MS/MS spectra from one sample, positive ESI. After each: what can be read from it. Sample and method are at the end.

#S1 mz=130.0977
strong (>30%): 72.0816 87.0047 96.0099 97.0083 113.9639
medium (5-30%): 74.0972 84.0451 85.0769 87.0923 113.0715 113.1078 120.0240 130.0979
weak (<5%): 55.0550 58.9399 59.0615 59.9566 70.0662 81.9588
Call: Best ion formula, uncertain: C5H12N3O+. Much of the strong signal is not assigned to this ion. Retention time: 29.5 min.

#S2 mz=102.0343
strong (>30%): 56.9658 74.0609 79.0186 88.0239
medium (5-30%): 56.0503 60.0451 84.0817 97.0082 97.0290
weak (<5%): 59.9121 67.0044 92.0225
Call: Not annotated. Retention time: 29.7 min.

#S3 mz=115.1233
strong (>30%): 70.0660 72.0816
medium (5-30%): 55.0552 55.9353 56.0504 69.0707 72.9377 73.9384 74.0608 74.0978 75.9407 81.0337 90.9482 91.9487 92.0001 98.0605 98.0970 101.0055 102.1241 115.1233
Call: Likely formula C6H14N2 ([M+H]+, ion C6H15N2+). Retention time: 29.4 min.
Annotated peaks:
115.1233 C6H15N2+ precursor
98.0970 C6H12N+ (NH3 lost)
72.0816 C4H10N+ (C2H5N lost)
70.0660 C4H8N+ (C2H7N lost)
69.0707 C5H9+ (CH6N2 lost)
56.0504 C3H6N+ (C3H9N lost)
55.0552 C4H7+ (C2H8N2 lost)

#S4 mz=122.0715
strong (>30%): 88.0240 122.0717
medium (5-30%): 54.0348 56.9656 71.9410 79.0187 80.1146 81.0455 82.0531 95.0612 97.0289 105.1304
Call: Best ion formula, uncertain: C6H8N3+. The call may need more than this one scan. Retention time: 29.5 min.

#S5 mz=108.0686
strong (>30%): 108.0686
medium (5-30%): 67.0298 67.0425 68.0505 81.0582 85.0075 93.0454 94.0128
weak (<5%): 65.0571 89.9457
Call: Losses from the precursor: HCN to 81.0582. Fragments with one fitting formula: 93.0454 C5H5N2+, 67.0298 C3H3N2+. Retention time: 29.3 min.

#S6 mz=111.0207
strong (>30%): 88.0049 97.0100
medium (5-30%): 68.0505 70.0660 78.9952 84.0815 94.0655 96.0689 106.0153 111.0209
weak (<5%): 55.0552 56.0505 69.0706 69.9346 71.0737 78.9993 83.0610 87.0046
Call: No confident match or formula. Retention time: 29.4 min.

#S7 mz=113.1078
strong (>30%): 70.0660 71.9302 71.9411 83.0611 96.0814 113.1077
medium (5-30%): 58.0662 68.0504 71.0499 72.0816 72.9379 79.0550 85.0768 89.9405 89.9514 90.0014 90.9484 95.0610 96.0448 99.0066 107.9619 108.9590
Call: Best ion formula, uncertain: C6H13N2+. The call may need more than this one scan. Retention time: 29.9 min.
Annotated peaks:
113.1077 C6H13N2+ precursor
96.0814 C6H10N+ (NH3 lost)
85.0768 C4H9N2+ (C2H4 lost)
83.0611 C4H7N2+ (C2H6 lost)
72.0816 C4H10N+ (C2H3N lost)
70.0660 C4H8N+ (C2H5N lost)
68.0504 C4H6N+ (C2H7N lost)
58.0662 C3H8N+ (C3H5N lost)

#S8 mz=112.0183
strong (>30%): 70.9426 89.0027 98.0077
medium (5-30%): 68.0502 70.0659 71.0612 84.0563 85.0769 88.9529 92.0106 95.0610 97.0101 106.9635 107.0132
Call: Unassigned. Retention time: 29.6 min.

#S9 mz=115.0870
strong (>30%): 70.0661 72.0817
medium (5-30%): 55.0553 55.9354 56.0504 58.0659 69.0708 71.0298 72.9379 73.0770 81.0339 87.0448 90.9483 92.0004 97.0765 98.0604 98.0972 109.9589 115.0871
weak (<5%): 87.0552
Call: Likely formula C5H10N2O ([M+H]+, ion C5H11N2O+). Retention time: 29.5 min.
Annotated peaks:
115.0871 C5H11N2O+ precursor
98.0604 C5H8NO+ (NH3 lost)
97.0765 C5H9N2+ (H2O lost)
87.0552 C3H7N2O+ (C2H4 lost)
73.0770 C3H9N2+ (C2H2O lost)
72.0817 C4H10N+ (HNCO lost)
70.0661 C4H8N+ (CH3NO lost)
58.0659 C3H8N+ (C2H3NO lost)
56.0504 C3H6N+ (C2H5NO lost)
55.0553 C4H7+ (CH4N2O lost)

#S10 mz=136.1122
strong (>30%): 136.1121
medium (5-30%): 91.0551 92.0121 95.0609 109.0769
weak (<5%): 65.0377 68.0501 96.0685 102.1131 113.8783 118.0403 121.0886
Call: Best ion formula, uncertain: C9H14N+. Retention time: 29.3 min.

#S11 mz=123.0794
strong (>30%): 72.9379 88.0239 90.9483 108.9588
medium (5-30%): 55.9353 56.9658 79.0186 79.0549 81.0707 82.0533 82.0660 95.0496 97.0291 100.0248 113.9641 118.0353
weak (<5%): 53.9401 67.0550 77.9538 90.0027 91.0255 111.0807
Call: Best ion formula, uncertain: C8H11O+. Retention time: 29.9 min.

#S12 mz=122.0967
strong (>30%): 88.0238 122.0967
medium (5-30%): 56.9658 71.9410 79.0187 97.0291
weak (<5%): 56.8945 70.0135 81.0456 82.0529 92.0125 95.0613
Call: Best ion formula, uncertain: C8H12N+. The call may need more than this one scan. Retention time: 29.9 min.

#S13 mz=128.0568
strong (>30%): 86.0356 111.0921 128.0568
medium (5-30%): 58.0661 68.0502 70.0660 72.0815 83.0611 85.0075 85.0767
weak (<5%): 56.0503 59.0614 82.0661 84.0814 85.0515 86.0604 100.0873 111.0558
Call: Likely formula C3H5N5O ([M+H]+, ion C3H6N5O+). Retention time: 29.3 min.

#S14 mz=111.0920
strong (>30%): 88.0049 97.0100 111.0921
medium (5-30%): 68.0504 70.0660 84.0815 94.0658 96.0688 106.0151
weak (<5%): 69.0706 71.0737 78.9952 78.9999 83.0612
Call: Best ion formula, uncertain: C6H11N2+. The call may need more than this one scan. Much of the strong signal is not assigned to this ion. Retention time: 29.3 min.

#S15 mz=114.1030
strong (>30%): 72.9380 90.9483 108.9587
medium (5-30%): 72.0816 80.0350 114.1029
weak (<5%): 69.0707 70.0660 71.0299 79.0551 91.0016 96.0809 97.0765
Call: Best ion formula, uncertain: C5H12N3+. Much of the strong signal is not assigned to this ion. Retention time: 29.5 min.

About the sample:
Mass spectrometer: Q Exactive
Sample metadata: run type: pooled QC; method: iterative inclusion list acquisition
Study: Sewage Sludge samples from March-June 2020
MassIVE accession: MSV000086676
